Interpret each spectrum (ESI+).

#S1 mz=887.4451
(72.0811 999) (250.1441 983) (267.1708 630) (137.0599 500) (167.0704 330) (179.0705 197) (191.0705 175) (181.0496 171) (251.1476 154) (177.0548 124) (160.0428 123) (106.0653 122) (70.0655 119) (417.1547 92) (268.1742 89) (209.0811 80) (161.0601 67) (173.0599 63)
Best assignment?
By mass alone: 167.0704 C9H11O3+, 137.0599 C8H9O2+, 106.0653 C7H8N+, 72.0811 C4H10N+, 70.0655 C4H8N+. It comes off at 3.5 min.

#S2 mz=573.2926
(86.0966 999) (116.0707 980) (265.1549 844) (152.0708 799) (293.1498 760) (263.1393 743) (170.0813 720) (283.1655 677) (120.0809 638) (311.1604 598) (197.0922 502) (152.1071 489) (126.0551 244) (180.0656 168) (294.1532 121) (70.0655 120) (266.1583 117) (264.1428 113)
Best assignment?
Ion formula probably C29H41N4O8+. Another ion of the same compound would help confirm this. Estimated probability 0.71. It comes off at 3.4 min.
Peak formulas, by exact mass: 311.1604 C15H23N2O5+; 293.1498 C15H21N2O4+; 283.1655 C14H23N2O4+; 265.1549 C14H21N2O3+; 263.1393 C14H19N2O3+; 197.0922 C9H13N2O3+; 180.0656 C9H10NO3+; 170.0813 C8H12NO3+; 152.1071 C9H14NO+; 152.0708 C8H10NO2+; 126.0551 C6H8NO2+; 120.0809 C8H10N+; 116.0707 C5H10NO2+; 86.0966 C5H12N+; 70.0655 C4H8N+

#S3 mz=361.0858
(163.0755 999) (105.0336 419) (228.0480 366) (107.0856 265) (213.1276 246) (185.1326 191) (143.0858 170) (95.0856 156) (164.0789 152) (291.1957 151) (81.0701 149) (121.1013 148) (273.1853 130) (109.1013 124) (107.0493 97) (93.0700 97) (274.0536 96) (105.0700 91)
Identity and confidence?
Ion formula probably C17H17N2O5S+. Estimated probability 0.54. It comes off at 3.5 min.
Peak formulas, by exact mass: 274.0536 C14H12NO3S+ (loss of C3H5NO2); 228.0480 C13H10NOS+ (loss of C4H7NO4); 213.1276 C15H17O+ (loss of C2N2O4S); 185.1326 C14H17+ (loss of C3N2O5S); 163.0755 C10H11O2+ (loss of C7H6N2O3S); 143.0858 C11H11+; 121.1013 C9H13+; 107.0856 C8H11+; 107.0493 C7H7O+; 105.0700 C8H9+; 105.0336 C7H5O+; 95.0856 C7H11+; 93.0700 C7H9+; 81.0701 C6H9+

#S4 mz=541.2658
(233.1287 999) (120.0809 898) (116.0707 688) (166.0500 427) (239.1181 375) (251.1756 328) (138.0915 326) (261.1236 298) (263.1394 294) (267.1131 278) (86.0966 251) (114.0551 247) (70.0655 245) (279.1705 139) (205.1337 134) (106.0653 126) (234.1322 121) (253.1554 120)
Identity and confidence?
Candidate ion formulas, none certain: C28H37N4O7+ (100% of fragment height). By mass alone: 138.0915 C8H12NO+, 120.0809 C8H10N+, 116.0707 C5H10NO2+, 114.0551 C5H8NO2+, 106.0653 C7H8N+, 86.0966 C5H12N+, 70.0655 C4H8N+. Commonly read as 120.0809 (phenylalanine immonium), 86.0966 (leucine or isoleucine immonium), 70.0655 (proline immonium), though other structures fit. It comes off at 3.6 min.

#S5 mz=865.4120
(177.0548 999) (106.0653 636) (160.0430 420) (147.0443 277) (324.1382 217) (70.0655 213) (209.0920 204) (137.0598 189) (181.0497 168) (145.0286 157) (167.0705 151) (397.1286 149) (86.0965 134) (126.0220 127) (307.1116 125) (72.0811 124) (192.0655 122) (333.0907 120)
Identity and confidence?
By mass alone: 167.0705 C9H11O3+, 137.0598 C8H9O2+, 106.0653 C7H8N+, 86.0965 C5H12N+, 72.0811 C4H10N+, 70.0655 C4H8N+. Commonly read as 70.0655 (proline immonium), though other structures fit. It comes off at 3.4 min.

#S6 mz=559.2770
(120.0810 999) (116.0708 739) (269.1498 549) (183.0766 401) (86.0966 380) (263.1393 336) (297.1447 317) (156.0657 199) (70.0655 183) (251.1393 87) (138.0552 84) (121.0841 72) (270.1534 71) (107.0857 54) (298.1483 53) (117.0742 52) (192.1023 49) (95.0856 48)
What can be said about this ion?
Candidate ion formulas, none certain: C28H39N4O8+ (94% of fragment height). By mass alone: 156.0657 C7H10NO3+, 138.0552 C7H8NO2+, 120.0810 C8H10N+, 116.0708 C5H10NO2+, 107.0857 C8H11+, 86.0966 C5H12N+, 70.0655 C4H8N+. Commonly read as 120.0810 (phenylalanine immonium), 86.0966 (leucine or isoleucine immonium), 70.0655 (proline immonium), though other structures fit. It comes off at 3.4 min.

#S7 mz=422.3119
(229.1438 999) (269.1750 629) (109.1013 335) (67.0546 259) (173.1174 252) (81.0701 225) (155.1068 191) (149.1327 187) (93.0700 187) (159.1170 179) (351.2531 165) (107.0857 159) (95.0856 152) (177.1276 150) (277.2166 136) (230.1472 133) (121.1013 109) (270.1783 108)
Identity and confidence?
Likely the lipid MG 18:1;O3 (C21H40O7, [M+NH4]+). Estimated probability 0.73. It comes off at 3.5 min.
Peak formulas, by exact mass: 351.2531 C21H35O4+ (loss of H9NO3); 277.2166 C18H29O2+ (loss of C3H15NO5); 229.1438 C12H21O4+ (loss of C9H23NO3); 177.1276 C12H17O+; 173.1174 C9H17O3+; 159.1170 C12H15+; 155.1068 C9H15O2+; 149.1327 C11H17+; 121.1013 C9H13+; 109.1013 C8H13+; 107.0857 C8H11+; 95.0856 C7H11+; 93.0700 C7H9+; 81.0701 C6H9+; 67.0546 C5H7+

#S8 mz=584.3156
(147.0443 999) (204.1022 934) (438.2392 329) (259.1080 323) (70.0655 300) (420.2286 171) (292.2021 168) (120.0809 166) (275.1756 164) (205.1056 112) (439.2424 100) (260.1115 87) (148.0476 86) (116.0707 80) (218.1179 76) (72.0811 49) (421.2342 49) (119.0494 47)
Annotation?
Candidate ion formulas, none certain: C32H46N3O5S+ (94% of fragment height). By mass alone: 120.0809 C8H10N+, 116.0707 C5H10NO2+, 70.0655 C4H8N+. Commonly read as 120.0809 (phenylalanine immonium), 70.0655 (proline immonium), though other structures fit. It comes off at 3.5 min.

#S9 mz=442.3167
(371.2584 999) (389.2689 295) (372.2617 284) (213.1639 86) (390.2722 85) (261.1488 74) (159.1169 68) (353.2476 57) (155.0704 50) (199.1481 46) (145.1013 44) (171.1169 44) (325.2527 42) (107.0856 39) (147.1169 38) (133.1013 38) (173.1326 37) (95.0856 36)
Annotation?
[M+NH4]+ of C24H40O6; a weak lead is alpha-Phocaecholic acid, CC(CC(O)C(=O)O)C1CCC2C3C(O)CC4CC(O)CCC4(C)C3CC(O)C12C or something close to it. Estimated probability 0.51. It comes off at 3.6 min.
Peak formulas, by exact mass: 389.2689 C24H37O4+ (loss of 2 H2O + NH3); 371.2584 C24H35O3+ (loss of H9NO3); 353.2476 C24H33O2+ (loss of H11NO4); 325.2527 C23H33O+ (loss of CH11NO5); 213.1639 C16H21+; 199.1481 C15H19+; 171.1169 C13H15+; 159.1169 C12H15+; 155.0704 C8H11O3+; 145.1013 C11H13+
Possible structures for C24H40O6 [M+NH4]+ (probability): 0.30 alpha-Phocaecholic acid, CC(CC(O)C(=O)O)C1CCC2C3C(O)CC4CC(O)CCC4(C)C3CC(O)C12C; 0.11 CC(CC(O)C(=O)O)C1CC(O)C2C3C(O)CC4CC(O)CCC4(C)C3CCC12C; 0.08 1b,3a,7b-Trihydroxy-5b-cholanoic acid, CC12CCC3C(C(O)CC4CC(O)CC(O)C43C)C1CCC2C(O)CCCC(=O)O; 0.04 CC(CCC(=O)O)C1CCC2C3C(O)CC4CC(O)CCC4(CO)C3CC(O)C12C; 0.03 CC(CCC(=O)O)C1(O)CCC2C3C(O)CC4CC(O)CCC4(C)C3CC(O)C21C; 0.44 something else

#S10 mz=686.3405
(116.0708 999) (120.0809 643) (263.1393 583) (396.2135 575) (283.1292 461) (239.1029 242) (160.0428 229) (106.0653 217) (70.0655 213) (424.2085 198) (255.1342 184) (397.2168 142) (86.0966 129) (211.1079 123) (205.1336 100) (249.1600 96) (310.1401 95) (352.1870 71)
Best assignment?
By mass alone: 120.0809 C8H10N+, 116.0708 C5H10NO2+, 106.0653 C7H8N+, 86.0966 C5H12N+, 70.0655 C4H8N+. Commonly read as 120.0809 (phenylalanine immonium), 70.0655 (proline immonium), though other structures fit. It comes off at 3.4 min.

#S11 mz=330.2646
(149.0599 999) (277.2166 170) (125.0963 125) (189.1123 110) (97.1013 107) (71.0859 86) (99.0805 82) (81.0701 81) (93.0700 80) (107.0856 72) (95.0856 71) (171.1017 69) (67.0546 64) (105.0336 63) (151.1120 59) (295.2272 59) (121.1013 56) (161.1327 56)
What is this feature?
Composition C18H36NO4+; not identified further. This scan alone may not settle the call. Estimated probability 0.97. It comes off at 3.4 min.
Peak formulas, by exact mass: 295.2272 C18H31O3+ (loss of H2O + NH3); 277.2166 C18H29O2+ (loss of 2 H2O + NH3); 189.1123 C9H17O4+ (loss of C9H19N); 171.1017 C9H15O3+ (loss of C9H21NO); 161.1327 C12H17+ (loss of C6H19NO4); 151.1120 C10H15O+ (loss of C8H21NO3); 149.0599 C9H9O2+ (loss of C9H27NO2); 125.0963 C8H13O+; 121.1013 C9H13+; 107.0856 C8H11+; 105.0336 C7H5O+; 99.0805 C6H11O+; 97.1013 C7H13+; 95.0856 C7H11+; 93.0700 C7H9+; 81.0701 C6H9+; 71.0859 C5H11+; 67.0546 C5H7+

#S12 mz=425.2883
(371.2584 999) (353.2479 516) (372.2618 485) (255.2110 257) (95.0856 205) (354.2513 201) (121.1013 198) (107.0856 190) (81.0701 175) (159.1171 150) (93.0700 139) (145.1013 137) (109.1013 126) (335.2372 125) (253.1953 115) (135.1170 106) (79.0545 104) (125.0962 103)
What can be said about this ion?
By mass alone: 159.1171 C12H15+, 145.1013 C11H13+, 135.1170 C10H15+, 125.0962 C8H13O+, 121.1013 C9H13+, 109.1013 C8H13+, 107.0856 C8H11+, 95.0856 C7H11+, 93.0700 C7H9+, 81.0701 C6H9+, 79.0545 C6H7+. It comes off at 3.5 min.

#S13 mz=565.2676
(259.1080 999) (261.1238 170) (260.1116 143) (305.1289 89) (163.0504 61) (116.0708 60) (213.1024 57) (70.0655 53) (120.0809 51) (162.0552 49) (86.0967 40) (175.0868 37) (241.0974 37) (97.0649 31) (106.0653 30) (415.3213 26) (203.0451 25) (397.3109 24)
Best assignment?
By mass alone: 120.0809 C8H10N+, 116.0708 C5H10NO2+, 70.0655 C4H8N+. It comes off at 3.4 min.

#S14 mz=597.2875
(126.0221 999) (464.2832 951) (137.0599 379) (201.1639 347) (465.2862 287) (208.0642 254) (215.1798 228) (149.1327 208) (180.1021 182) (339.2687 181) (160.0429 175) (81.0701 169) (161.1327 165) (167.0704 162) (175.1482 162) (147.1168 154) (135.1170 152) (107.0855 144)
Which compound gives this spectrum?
Likely Taurochenodeoxycholic acid 3-sulfate, CC(CCC(=O)NCCS(=O)(=O)O)C1CCC2C3C(O)CC4CC(OS(=O)(=O)O)CCC4(C)C3CCC12C or a close isomer (C26H45NO9S2, [M+NH4]+). Estimated probability 0.86. It comes off at 3.6 min.
Peak formulas, by exact mass: 339.2687 C24H35O+; 215.1798 C16H23+; 208.0642 C7H14NO4S+; 201.1639 C15H21+; 180.1021 C10H14NO2+; 175.1482 C13H19+; 167.0704 C9H11O3+; 161.1327 C12H17+; 160.0429 C6H10NO2S+; 149.1327 C11H17+; 147.1168 C11H15+; 137.0599 C8H9O2+; 135.1170 C10H15+; 126.0221 C2H8NO3S+; 107.0855 C8H11+; 81.0701 C6H9+
Possible structures for C26H45NO9S2 [M+NH4]+ (probability): 0.37 Taurochenodeoxycholic acid 3-sulfate, CC(CCC(=O)NCCS(=O)(=O)O)C1CCC2C3C(O)CC4CC(OS(=O)(=O)O)CCC4(C)C3CCC12C; 0.12 Taurochenodeoxycholic acid 7-sulfate, CC(CCC(=O)NCCS(=O)(=O)O)C1CCC2C3C(OS(=O)(=O)O)CC4CC(O)CCC4(C)C3CCC12C; 0.09 taurodeoxycholic acid 3-sulfate, CC(CCC(=O)NCCS(=O)(=O)O)C1CCC2C3CCC4CC(OS(=O)(=O)O)CCC4(C)C3CC(O)C12C; 0.42 something else

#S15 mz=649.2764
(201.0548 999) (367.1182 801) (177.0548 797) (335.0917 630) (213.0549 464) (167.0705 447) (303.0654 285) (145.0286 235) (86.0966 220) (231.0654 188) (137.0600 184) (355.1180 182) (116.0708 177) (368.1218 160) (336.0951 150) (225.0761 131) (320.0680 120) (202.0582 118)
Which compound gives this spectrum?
Ion C35H41N2O10+, likely [M+H]+ of C35H40N2O10; structure open. Estimated probability 0.83. It comes off at 3.5 min.
Peak formulas, by exact mass: 367.1182 C21H19O6+; 355.1180 C20H19O6+; 335.0917 C20H15O5+; 320.0680 C19H12O5+•; 303.0654 C19H11O4+; 231.0654 C13H11O4+; 225.0761 C11H13O5+; 213.0549 C13H9O3+; 201.0548 C12H9O3+; 177.0548 C10H9O3+; 167.0705 C9H11O3+; 145.0286 C9H5O2+; 137.0600 C8H9O2+; 116.0708 C5H10NO2+; 86.0966 C5H12N+
Possible structures for C35H40N2O10 [M+H]+ (probability): 0.10 COc1cc(C=CC(=O)NCCCCNC(=O)C=Cc2cc(OC)c3c(c2)C(CO)C(c2cc(OC)c(O)c(OC)c2)O3)ccc1O (in silico); 0.90 something else

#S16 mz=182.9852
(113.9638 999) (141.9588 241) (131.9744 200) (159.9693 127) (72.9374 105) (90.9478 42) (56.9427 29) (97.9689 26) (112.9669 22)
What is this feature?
Likely inorganic or metal-containing ion. Estimated probability 0.80. It comes off at 3.6 min.

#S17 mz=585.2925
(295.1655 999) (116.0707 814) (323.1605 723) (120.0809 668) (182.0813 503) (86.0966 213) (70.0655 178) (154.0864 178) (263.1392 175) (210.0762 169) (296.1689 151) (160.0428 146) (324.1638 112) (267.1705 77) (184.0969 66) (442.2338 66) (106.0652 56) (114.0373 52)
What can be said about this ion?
Ion C30H41N4O8+, likely [M+H]+ of C30H40N4O8; structure open. Estimated probability 0.77. It comes off at 3.5 min.
Peak formulas, by exact mass: 442.2338 C24H32N3O5+ (loss of C6H9NO3); 323.1605 C16H23N2O5+; 295.1655 C15H23N2O4+; 267.1705 C14H23N2O3+; 263.1392 C14H19N2O3+; 210.0762 C10H12NO4+; 184.0969 C9H14NO3+; 182.0813 C9H12NO3+; 154.0864 C8H12NO2+; 120.0809 C8H10N+; 116.0707 C5H10NO2+; 106.0652 C7H8N+; 86.0966 C5H12N+; 70.0655 C4H8N+

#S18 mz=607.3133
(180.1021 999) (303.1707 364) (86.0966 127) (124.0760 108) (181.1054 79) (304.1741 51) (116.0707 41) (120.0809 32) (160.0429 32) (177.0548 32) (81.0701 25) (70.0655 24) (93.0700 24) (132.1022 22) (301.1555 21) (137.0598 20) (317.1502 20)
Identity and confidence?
Ion formula probably C33H43N4O7+. Class: Tetrapyrroles and derivatives. Estimated probability 0.89. It comes off at 3.5 min.
Peak formulas, by exact mass: 303.1707 C17H23N2O3+; 180.1021 C10H14NO2+; 124.0760 C7H10NO+; 116.0707 C5H10NO2+; 86.0966 C5H12N+

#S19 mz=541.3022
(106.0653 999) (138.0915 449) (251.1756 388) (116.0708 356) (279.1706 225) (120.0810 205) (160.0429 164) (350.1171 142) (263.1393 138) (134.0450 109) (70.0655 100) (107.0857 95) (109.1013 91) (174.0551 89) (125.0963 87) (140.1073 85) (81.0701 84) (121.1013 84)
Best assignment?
Ion formula probably C29H41N4O6+. This scan alone may not settle the call. Estimated probability 0.73. It comes off at 3.4 min.
Peak formulas, by exact mass: 279.1706 C15H23N2O3+; 263.1393 C14H19N2O3+; 251.1756 C14H23N2O2+; 174.0551 C10H8NO2+; 140.1073 C8H14NO+; 138.0915 C8H12NO+; 134.0450 C4H8NO4+; 125.0963 C8H13O+; 121.1013 C9H13+; 120.0810 C8H10N+; 116.0708 C5H10NO2+; 109.1013 C8H13+; 107.0857 C8H11+; 106.0653 C7H8N+; 81.0701 C6H9+; 70.0655 C4H8N+

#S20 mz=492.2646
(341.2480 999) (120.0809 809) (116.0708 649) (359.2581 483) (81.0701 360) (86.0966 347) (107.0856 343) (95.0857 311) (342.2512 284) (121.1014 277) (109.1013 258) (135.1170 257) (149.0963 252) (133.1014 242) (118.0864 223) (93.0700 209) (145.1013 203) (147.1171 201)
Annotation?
Ion formula probably C23H42NO8S+. This scan alone may not settle the call. Estimated probability 0.72. It comes off at 3.4 min.
Peak formulas, by exact mass: 149.0963 C10H13O+; 147.1171 C11H15+; 145.1013 C11H13+; 135.1170 C10H15+; 133.1014 C10H13+; 121.1014 C9H13+; 109.1013 C8H13+; 107.0856 C8H11+; 95.0857 C7H11+; 93.0700 C7H9+; 81.0701 C6H9+

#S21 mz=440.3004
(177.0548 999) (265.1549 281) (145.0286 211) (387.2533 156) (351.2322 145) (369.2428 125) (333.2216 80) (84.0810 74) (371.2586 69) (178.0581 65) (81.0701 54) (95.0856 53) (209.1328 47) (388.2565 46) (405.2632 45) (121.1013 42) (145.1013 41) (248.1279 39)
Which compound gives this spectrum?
Ion C24H42NO6+, likely [M+NH4]+ of C24H38O6; structure open. This scan alone may not settle the call. Estimated probability 0.89. It comes off at 3.4 min.
Peak formulas, by exact mass: 405.2632 C24H37O5+ (loss of H2O + NH3); 387.2533 C24H35O4+ (loss of 2 H2O + NH3); 369.2428 C24H33O3+ (loss of H9NO3); 351.2322 C24H31O2+ (loss of H11NO4); 209.1328 C16H17+; 177.0548 C10H9O3+; 145.1013 C11H13+; 145.0286 C9H5O2+; 121.1013 C9H13+; 95.0856 C7H11+; 81.0701 C6H9+
Possible structures for C24H38O6 [M+NH4]+ (probability): 0.06 CC(CCC(=O)O)C1CCC2C3C(=O)C(O)C4CC(O)CCC4(C)C3CC(O)C12C; 0.04 CC(CCC(=O)O)C1CCC2C3C(O)CC4CC(O)CCC4(C)C3C(O)C(=O)C12C; 0.90 something else

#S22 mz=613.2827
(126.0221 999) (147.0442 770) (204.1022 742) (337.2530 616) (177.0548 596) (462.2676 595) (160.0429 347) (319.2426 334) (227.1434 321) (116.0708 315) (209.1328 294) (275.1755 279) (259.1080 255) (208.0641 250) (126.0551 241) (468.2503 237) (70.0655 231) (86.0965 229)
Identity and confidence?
[M+NH4]+ of C26H45NO10S2; a weak lead is 3-Sulfocholyltaurine, CC(CCC(=O)NCCS(=O)(=O)O)C1CCC2C3C(O)CC4CC(OS(=O)(=O)O)CCC4(C)C3CC(O)C12C or something close to it. Estimated probability 0.52. It comes off at 3.4 min.
Peak formulas, by exact mass: 275.1755 C16H23N2O2+; 259.1080 C14H15N2O3+; 227.1434 C16H19O+; 208.0641 C7H14NO4S+; 204.1022 C12H14NO2+; 177.0548 C10H9O3+; 160.0429 C6H10NO2S+; 147.0442 C9H7O2+; 126.0551 C6H8NO2+; 126.0221 C2H8NO3S+; 116.0708 C5H10NO2+; 86.0965 C5H12N+; 70.0655 C4H8N+
Possible structures for C26H45NO10S2 [M+NH4]+ (probability): 0.11 3-Sulfocholyltaurine, CC(CCC(=O)NCCS(=O)(=O)O)C1CCC2C3C(O)CC4CC(OS(=O)(=O)O)CCC4(C)C3CC(O)C12C; 0.05 CC(CCC(=O)NCCS(=O)(=O)O)C1CCC2C3C(OS(=O)(=O)O)CC4CC(O)CCC4(C)C3CC(O)C12C; 0.84 something else

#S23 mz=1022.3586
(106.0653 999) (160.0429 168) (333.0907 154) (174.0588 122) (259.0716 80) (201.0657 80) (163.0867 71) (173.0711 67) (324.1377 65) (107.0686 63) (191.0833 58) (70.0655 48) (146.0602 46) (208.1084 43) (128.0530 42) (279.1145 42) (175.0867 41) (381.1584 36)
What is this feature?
[M+H]+ of C47H59N9O11S3; a weak lead is CC1(C)SC(CNC(=O)C(NC(=O)C(NC(=O)C(NC(=O)C(NC(=O)C(N)c2ccccc2)C2NC(C(=O)O)C(C)(C)S2)c2ccccc2)C2NC(C(=O)O)C(C)(C)S2)c2ccccc2)NC1C(=O)O or something close to it. Estimated probability 0.54. It comes off at 3.4 min.
Peak formulas, by exact mass: 279.1145 C10H15N8S+; 175.0867 C10H11N2O+; 174.0588 C7H12NO2S+; 173.0711 C10H9N2O+; 163.0867 C9H11N2O+; 160.0429 C6H10NO2S+; 146.0602 C9H8NO+; 128.0530 C6H10NS+; 106.0653 C7H8N+; 70.0655 C4H8N+
Possible structures for C47H59N9O11S3 [M+H]+ (probability): 0.54 CC1(C)SC(CNC(=O)C(NC(=O)C(NC(=O)C(NC(=O)C(NC(=O)C(N)c2ccccc2)C2NC(C(=O)O)C(C)(C)S2)c2ccccc2)C2NC(C(=O)O)C(C)(C)S2)c2ccccc2)NC1C(=O)O; 0.46 something else

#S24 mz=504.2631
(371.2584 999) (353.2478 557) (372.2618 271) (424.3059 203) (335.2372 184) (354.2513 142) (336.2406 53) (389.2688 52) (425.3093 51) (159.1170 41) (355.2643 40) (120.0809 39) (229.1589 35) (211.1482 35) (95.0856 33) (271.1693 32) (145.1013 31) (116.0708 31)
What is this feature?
Ion formula probably C24H42NO8S+. It comes off at 3.6 min.

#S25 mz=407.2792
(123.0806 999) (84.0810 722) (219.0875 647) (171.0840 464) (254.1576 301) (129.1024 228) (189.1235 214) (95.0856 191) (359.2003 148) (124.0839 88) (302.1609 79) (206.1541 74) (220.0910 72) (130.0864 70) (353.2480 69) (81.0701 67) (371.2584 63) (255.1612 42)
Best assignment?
By mass alone: 130.0864 C6H12NO2+, 129.1024 C6H13N2O+, 123.0806 C8H11O+, 95.0856 C7H11+, 84.0810 C5H10N+, 81.0701 C6H9+. Commonly read as 84.0810 (lysine or pipecolate immonium), though other structures fit. It comes off at 3.5 min.

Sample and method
Source: Mus musculus
Acquired on: Q Exactive
Material: feces
Method: C18 positive mode DDA Q Exactive
Project: Maternal Infant Mouse Antibiotics
Keywords: antibiotics, milk
